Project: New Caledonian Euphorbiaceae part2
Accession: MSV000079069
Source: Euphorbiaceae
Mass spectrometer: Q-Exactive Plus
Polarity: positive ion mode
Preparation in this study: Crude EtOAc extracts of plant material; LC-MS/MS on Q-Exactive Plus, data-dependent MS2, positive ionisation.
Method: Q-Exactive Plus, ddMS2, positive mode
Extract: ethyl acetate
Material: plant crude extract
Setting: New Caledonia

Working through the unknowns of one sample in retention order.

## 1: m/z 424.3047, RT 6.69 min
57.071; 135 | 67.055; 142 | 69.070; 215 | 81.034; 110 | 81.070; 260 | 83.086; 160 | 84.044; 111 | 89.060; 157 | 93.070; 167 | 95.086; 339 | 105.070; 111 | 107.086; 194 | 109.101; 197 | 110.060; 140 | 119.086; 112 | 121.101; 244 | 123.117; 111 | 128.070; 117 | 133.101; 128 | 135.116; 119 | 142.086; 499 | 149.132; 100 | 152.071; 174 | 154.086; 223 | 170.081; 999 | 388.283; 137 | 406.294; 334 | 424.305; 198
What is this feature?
By mass alone: 152.071 C8H10NO2+, 133.101 C10H13+, 123.117 C9H15+, 121.101 C9H13+, 119.086 C9H11+, 110.060 C6H8NO+, 109.101 C8H13+, 107.086 C8H11+, 105.070 C8H9+, 95.086 C7H11+, 93.070 C7H9+, 89.060 C4H9O2+, 84.044 C4H6NO+, 83.086 C6H11+, 81.070 C6H9+, 81.034 C5H5O+, 69.070 C5H9+, 67.055 C5H7+, 57.071 C4H9+. Formula: undetermined. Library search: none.

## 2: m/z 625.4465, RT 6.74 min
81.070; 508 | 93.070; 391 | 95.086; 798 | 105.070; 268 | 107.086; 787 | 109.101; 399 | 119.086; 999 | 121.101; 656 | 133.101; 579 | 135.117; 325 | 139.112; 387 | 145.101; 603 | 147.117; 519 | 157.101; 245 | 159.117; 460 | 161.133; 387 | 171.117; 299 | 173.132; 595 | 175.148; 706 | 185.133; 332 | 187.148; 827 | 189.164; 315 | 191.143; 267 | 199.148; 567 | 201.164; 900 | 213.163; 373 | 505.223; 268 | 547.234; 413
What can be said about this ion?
By mass alone: 173.132 C13H17+, 171.117 C13H15+, 161.133 C12H17+, 159.117 C12H15+, 157.101 C12H13+, 147.117 C11H15+, 145.101 C11H13+, 139.112 C9H15O+, 135.117 C10H15+, 133.101 C10H13+, 121.101 C9H13+, 119.086 C9H11+, 109.101 C8H13+, 107.086 C8H11+, 105.070 C8H9+, 95.086 C7H11+, 93.070 C7H9+, 81.070 C6H9+. Formula: undetermined. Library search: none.

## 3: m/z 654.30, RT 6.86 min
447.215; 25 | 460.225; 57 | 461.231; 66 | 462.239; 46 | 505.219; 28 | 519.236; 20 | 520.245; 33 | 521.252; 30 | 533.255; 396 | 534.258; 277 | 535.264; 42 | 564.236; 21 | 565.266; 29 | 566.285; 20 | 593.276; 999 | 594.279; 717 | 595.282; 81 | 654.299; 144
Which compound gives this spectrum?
Likely formula C37H40N4O7 ([M+H]+, ion C37H41N4O7+). Likely class: Tetrapyrroles and derivatives. What was isolated is the M+1 isotope of that ion. Estimated probability 0.86.

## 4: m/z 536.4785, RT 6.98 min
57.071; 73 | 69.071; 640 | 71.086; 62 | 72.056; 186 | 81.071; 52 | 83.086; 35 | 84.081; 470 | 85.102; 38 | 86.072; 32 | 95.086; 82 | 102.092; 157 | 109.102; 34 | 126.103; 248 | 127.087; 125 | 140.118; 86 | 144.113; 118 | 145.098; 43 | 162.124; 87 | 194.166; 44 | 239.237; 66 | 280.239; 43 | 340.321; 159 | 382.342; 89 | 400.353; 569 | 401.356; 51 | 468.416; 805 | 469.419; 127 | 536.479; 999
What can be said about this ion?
By mass alone: 162.124 C6H16N3O2+, 145.098 C6H13N2O2+, 144.113 C6H14N3O+, 140.118 C7H14N3+, 127.087 C6H11N2O+, 126.103 C6H12N3+, 102.092 C5H12NO+, 95.086 C7H11+, 84.081 C5H10N+, 81.071 C6H9+, 71.086 C5H11+, 69.071 C5H9+, 57.071 C4H9+. Formula: undetermined. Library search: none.

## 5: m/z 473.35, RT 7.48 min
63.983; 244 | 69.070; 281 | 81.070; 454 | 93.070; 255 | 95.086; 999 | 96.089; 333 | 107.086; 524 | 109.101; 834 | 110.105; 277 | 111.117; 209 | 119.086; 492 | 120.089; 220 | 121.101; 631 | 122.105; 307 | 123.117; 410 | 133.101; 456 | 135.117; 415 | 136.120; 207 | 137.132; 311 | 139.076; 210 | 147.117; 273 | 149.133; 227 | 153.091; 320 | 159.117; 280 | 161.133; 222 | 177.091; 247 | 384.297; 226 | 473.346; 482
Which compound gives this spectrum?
By mass alone: 161.133 C12H17+, 159.117 C12H15+, 149.133 C11H17+, 147.117 C11H15+, 137.132 C10H17+, 135.117 C10H15+, 133.101 C10H13+, 123.117 C9H15+, 121.101 C9H13+, 119.086 C9H11+, 111.117 C8H15+, 109.101 C8H13+, 107.086 C8H11+, 95.086 C7H11+, 93.070 C7H9+, 81.070 C6H9+, 69.070 C5H9+. Formula: undetermined. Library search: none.

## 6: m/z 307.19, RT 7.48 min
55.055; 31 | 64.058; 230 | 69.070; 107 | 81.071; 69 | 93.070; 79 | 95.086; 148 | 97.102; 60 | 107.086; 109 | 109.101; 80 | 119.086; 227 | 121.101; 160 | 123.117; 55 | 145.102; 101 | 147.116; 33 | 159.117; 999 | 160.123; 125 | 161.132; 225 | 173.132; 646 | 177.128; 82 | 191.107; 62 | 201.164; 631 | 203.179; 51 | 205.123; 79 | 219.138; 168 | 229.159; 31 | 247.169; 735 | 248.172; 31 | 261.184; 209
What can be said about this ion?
By mass alone: 173.132 C13H17+, 159.117 C12H15+, 145.102 C11H13+, 123.117 C9H15+, 121.101 C9H13+, 119.086 C9H11+, 109.101 C8H13+, 107.086 C8H11+, 97.102 C7H13+, 95.086 C7H11+, 93.070 C7H9+, 81.071 C6H9+, 69.070 C5H9+. Formula: undetermined. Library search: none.

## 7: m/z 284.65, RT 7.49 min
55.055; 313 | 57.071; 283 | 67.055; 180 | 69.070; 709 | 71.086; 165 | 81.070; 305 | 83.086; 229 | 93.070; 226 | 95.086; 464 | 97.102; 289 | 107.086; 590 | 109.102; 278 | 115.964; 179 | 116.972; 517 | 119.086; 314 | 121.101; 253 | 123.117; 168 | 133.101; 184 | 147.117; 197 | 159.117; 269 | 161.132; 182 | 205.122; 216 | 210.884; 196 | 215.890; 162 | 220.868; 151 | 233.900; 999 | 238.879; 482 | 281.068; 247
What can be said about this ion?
By mass alone: 83.086 C6H11+, 81.070 C6H9+, 71.086 C5H11+, 69.070 C5H9+, 67.055 C5H7+, 57.071 C4H9+. Formula: undetermined. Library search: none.

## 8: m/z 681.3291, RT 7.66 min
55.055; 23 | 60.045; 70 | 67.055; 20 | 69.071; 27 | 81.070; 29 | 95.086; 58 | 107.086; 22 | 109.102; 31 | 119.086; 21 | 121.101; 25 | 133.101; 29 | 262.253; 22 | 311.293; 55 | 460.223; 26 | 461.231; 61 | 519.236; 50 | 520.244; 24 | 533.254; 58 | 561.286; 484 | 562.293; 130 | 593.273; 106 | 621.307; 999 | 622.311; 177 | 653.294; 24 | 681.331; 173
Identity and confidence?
By mass alone: 95.086 C7H11+, 60.045 C2H6NO+. Formula: undetermined. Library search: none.
